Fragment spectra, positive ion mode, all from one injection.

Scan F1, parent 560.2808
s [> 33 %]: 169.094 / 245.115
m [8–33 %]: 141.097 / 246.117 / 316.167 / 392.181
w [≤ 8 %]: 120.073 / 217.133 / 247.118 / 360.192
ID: [M+H]+ of C27H37N5O8; probably CC(N)C(=O)N1CCCC1C(=O)NC(Cc1ccccc1)C(=O)N1CCCC1C(=O)NC(CCC(=O)O)C(=O)O or a near isomer. Class: Polypeptides. Eluted at 141 s.
Peak assignments: m/z 217.133 C13H17N2O+
Structure candidates for C27H37N5O8 [M+H]+, most likely first: 0.76 CC(N)C(=O)N1CCCC1C(=O)NC(Cc1ccccc1)C(=O)N1CCCC1C(=O)NC(CCC(=O)O)C(=O)O | 0.24 none of these

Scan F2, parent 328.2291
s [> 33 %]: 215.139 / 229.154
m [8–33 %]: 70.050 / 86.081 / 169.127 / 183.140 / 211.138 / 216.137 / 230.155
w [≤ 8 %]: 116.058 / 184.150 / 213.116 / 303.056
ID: Ion formula probably C21H30NO2+. This spectrum alone may not be enough to confirm it. Some main peaks are unassigned, so the spectrum may be mixed. Eluted at 135 s.

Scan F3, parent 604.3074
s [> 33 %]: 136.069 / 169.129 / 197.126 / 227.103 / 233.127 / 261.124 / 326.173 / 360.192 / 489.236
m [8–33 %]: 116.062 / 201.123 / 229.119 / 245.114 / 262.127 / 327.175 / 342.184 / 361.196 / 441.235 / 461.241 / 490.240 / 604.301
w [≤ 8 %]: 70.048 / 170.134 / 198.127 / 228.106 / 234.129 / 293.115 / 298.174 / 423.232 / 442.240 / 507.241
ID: [M+H]+ of C29H41N5O9; probably beta-casochemotide-1, CC(C)C(NC(=O)C1CCCN1C(=O)C(N)Cc1ccc(O)cc1)C(=O)NC(CCC(=O)O)C(=O)N1CCCC1C(=O)O or a near isomer. Class: Polypeptides. Eluted at 139 s.
Peak assignments: m/z 604.301 precursor | m/z 507.241 C24H35N4O8+ (loss of C5H7NO) | m/z 489.236 C24H33N4O7+ (loss of C5H9NO2) | m/z 261.124 C14H17N2O3+ | m/z 245.114 C10H17N2O5+ | m/z 233.127 C13H17N2O2+ | m/z 229.119 C10H17N2O4+ | m/z 227.103 C10H15N2O4+ | m/z 201.123 C9H17N2O3+ | m/z 197.126 C5H17N4O4+
Structure candidates for C29H41N5O9 [M+H]+, most likely first: 0.73 beta-casochemotide-1, CC(C)C(NC(=O)C1CCCN1C(=O)C(N)Cc1ccc(O)cc1)C(=O)NC(CCC(=O)O)C(=O)N1CCCC1C(=O)O | 0.27 none of these

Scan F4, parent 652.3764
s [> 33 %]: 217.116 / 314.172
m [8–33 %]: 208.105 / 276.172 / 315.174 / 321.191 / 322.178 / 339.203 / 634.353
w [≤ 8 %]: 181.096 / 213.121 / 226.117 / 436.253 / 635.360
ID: Ion C30H50N7O9+, likely [M+H]+ of C30H49N7O9; structure open. Class: Polypeptides. Eluted at 129 s.
Peak assignments: m/z 634.353 C30H48N7O8+ (loss of H2O) | m/z 208.105 C5H14N5O4+
Structure candidates for C30H49N7O9 [M+H]+, most likely first: 0.13 CC(C)CC(NC(=O)C1CCCN1C(=O)C(N)CCC(N)=O)C(=O)N1CCCC1C(=O)N1CCCC1C(=O)NC(C(=O)O)C(C)O (in silico) | 0.87 none of these

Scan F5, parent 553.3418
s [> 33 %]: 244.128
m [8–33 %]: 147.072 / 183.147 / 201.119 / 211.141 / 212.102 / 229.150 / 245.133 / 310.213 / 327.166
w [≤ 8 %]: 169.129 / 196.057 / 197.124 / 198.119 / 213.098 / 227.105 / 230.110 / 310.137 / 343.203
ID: [M+H]+ of C26H44N6O7; a weak lead is CC(C)CC(N)C(=O)N1CCCC1C(=O)NC(C(=O)N1CCCC1C(=O)NC(CCC(N)=O)C(=O)O)C(C)C or something close to it. Eluted at 131 s.
Peak assignments: m/z 310.213 C16H28N3O3+ | m/z 244.128 C10H18N3O4+ | m/z 212.102 C9H14N3O3+ | m/z 211.141 C6H19N4O4+ | m/z 197.124 C5H17N4O4+ | m/z 196.057 C4H10N3O6+
Structure candidates for C26H44N6O7 [M+H]+, most likely first: 0.50 CC(C)CC(N)C(=O)N1CCCC1C(=O)NC(C(=O)N1CCCC1C(=O)NC(CCC(N)=O)C(=O)O)C(C)C | 0.07 CCC(C)C(N)C(=O)N1CCCC1C(=O)NC(C(=O)N1CCCC1C(=O)NC(CCC(N)=O)C(=O)O)C(C)C (in silico) | 0.43 none of these

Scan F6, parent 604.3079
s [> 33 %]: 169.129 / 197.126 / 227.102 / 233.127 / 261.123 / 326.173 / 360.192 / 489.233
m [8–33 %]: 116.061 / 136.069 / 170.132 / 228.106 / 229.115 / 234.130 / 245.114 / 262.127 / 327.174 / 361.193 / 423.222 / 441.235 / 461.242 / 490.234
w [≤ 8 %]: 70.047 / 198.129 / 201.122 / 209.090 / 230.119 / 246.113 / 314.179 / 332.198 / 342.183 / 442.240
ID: [M+H]+ of C29H41N5O9; probably beta-casochemotide-1, CC(C)C(NC(=O)C1CCCN1C(=O)C(N)Cc1ccc(O)cc1)C(=O)NC(CCC(=O)O)C(=O)N1CCCC1C(=O)O or a near isomer. Eluted at 137 s.
Peak assignments: m/z 489.233 C24H33N4O7+ (loss of C5H9NO2) | m/z 261.123 C14H17N2O3+ | m/z 246.113 C14H16NO3+ | m/z 233.127 C13H17N2O2+ | m/z 229.115 C5H17N4O6+ | m/z 227.102 C10H15N2O4+ | m/z 201.122 C9H17N2O3+
Structure candidates for C29H41N5O9 [M+H]+, most likely first: 0.73 beta-casochemotide-1, CC(C)C(NC(=O)C1CCCN1C(=O)C(N)Cc1ccc(O)cc1)C(=O)NC(CCC(=O)O)C(=O)N1CCCC1C(=O)O | 0.27 none of these

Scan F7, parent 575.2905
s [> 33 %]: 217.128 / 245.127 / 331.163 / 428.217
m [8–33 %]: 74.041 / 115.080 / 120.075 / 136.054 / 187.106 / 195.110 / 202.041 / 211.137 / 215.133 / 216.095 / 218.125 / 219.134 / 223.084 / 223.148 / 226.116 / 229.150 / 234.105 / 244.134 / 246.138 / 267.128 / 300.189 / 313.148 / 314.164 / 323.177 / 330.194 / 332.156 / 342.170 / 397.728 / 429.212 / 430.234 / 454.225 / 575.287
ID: [M+H]+ of C27H38N6O8; a weak lead is NC(=O)CCC(NC(=O)C1CCCN1C(=O)C1CCCN1C(=O)C(N)Cc1ccccc1)C(=O)NC(CO)C(=O)O or something close to it. Class: Polypeptides. This scan alone may not settle the call. Eluted at 132 s.
Peak assignments: m/z 575.287 precursor | m/z 332.156 C12H22N5O6+ | m/z 267.128 C8H19N4O6+ | m/z 245.127 C14H17N2O2+ | m/z 244.134 C15H18NO2+ | m/z 234.105 C15H12N3+ | m/z 223.148 C17H19+ | m/z 218.125 C7H16N5O3+ | m/z 217.128 C8H17N4O3+
Structure candidates for C27H38N6O8 [M+H]+, most likely first: 0.66 NC(=O)CCC(NC(=O)C1CCCN1C(=O)C1CCCN1C(=O)C(N)Cc1ccccc1)C(=O)NC(CO)C(=O)O | 0.34 none of these

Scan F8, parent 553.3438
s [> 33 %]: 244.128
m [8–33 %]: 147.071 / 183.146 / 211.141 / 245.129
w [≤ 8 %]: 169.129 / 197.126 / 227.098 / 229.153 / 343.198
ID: [M+H]+ of C26H44N6O7; a weak lead is CC(C)CC(N)C(=O)N1CCCC1C(=O)NC(C(=O)N1CCCC1C(=O)NC(CCC(N)=O)C(=O)O)C(C)C or something close to it. Eluted at 133 s.
Peak assignments: m/z 244.128 C10H18N3O4+ | m/z 229.153 C11H21N2O3+ | m/z 227.098 C5H15N4O6+ | m/z 211.141 C6H19N4O4+
Structure candidates for C26H44N6O7 [M+H]+, most likely first: 0.54 CC(C)CC(N)C(=O)N1CCCC1C(=O)NC(C(=O)N1CCCC1C(=O)NC(CCC(N)=O)C(=O)O)C(C)C | 0.07 CCC(C)C(N)C(=O)N1CCCC1C(=O)NC(C(=O)N1CCCC1C(=O)NC(CCC(N)=O)C(=O)O)C(C)C (in silico) | 0.39 none of these

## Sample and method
Organism: Pseudomonas aeruginosa
Instrument: microTOF LC
This injection: strain: PA14; genotype: transposon insertion mutant from library; extract: ethyl acetate/methanol
Dataset: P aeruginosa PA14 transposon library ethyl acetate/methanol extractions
